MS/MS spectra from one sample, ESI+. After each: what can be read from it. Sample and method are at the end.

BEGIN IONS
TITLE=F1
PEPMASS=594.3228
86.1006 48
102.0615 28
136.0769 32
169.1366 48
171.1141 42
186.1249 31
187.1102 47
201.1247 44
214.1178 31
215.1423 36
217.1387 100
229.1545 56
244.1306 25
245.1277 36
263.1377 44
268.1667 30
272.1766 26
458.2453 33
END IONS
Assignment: Fragments with one fitting formula: 136.0769 C8H10NO+. Possible markers: 136.0769 (tyrosine immonium). Retention time: 225 s.

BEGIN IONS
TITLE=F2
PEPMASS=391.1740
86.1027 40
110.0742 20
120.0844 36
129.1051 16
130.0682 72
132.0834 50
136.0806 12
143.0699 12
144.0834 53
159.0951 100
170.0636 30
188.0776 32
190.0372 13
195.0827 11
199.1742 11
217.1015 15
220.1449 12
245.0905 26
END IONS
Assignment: Composition C22H23N4O3+; not identified further. Much of the strong signal is not assigned to this ion. Retention time: 239 s.

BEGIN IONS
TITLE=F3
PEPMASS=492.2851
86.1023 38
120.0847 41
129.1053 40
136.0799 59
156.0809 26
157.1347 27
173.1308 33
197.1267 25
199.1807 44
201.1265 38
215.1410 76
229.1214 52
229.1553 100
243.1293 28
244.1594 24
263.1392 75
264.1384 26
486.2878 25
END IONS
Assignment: Fragments with one fitting formula: 157.1347 C8H17N2O+, 156.0809 C11H10N+. Retention time: 211 s.

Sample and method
Organism: Mus musculus
Instrument: maXis 4G
Run details: treatment: PLT bile acid gavage; material: duodenum; extract: methanol-water (7:3)
Title: Bile acids gavage experiment
Keywords: bile acids, mice
